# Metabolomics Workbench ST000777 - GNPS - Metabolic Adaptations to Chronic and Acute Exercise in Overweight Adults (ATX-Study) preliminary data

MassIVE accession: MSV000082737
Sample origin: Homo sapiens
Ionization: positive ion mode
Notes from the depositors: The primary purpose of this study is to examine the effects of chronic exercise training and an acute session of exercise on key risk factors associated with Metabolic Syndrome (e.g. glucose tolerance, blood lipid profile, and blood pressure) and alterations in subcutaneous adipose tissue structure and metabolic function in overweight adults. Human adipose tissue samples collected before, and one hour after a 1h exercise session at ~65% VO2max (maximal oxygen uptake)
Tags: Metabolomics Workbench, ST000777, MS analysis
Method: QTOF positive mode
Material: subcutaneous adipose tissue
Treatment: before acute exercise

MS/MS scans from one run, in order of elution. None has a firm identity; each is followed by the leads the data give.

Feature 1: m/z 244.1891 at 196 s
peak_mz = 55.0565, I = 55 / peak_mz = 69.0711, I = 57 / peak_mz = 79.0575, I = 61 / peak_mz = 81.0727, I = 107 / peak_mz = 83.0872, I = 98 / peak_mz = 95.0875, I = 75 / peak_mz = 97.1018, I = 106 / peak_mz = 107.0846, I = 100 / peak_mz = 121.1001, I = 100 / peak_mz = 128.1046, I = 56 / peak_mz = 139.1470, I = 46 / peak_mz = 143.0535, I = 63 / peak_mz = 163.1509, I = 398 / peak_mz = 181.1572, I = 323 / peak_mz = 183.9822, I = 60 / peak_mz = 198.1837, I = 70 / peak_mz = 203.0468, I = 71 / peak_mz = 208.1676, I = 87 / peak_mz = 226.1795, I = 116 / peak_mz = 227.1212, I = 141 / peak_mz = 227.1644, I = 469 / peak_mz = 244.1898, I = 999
Losses from the precursor: NH3 to 227.1644, H2O to 226.1795, CH2O2 to 198.1837.

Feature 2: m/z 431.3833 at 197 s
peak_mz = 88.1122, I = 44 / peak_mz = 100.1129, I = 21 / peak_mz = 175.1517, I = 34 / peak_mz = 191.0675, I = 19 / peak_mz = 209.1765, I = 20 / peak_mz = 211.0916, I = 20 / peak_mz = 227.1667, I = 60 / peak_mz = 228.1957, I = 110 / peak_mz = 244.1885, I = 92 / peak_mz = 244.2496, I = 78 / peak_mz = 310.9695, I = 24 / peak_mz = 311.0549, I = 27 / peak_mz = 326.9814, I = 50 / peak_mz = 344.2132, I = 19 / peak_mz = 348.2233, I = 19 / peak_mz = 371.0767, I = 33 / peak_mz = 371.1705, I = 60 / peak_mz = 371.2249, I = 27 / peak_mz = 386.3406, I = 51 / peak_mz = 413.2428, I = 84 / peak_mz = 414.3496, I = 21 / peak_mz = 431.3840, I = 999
By mass alone: 100.1129 C6H14N+, 88.1122 C5H14N+.

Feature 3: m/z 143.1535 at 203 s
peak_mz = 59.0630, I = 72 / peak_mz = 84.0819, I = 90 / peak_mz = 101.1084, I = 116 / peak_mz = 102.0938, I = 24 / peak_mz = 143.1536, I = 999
Ion C8H19N2+, likely [M+H]+ of C8H18N2; structure open. Likely class: Organonitrogen compounds. Estimated probability 0.87.
Peak assignments: m/z 84.0819 C5H10N+ (loss of C3H9N); m/z 101.1084 C5H13N2+ (loss of C3H6); m/z 143.1536 C8H19N2+ (precursor)
Ranked candidates for C8H18N2 [M+H]+: N,N'-di(propan-2-yl)ethene-1,2-diamine, CC(C)NC=CNC(C)C (0.06); N,N'-di(propan-2-yl)ethanimidamide, CC(=NC(C)C)NC(C)C (0.06); not listed (0.88)
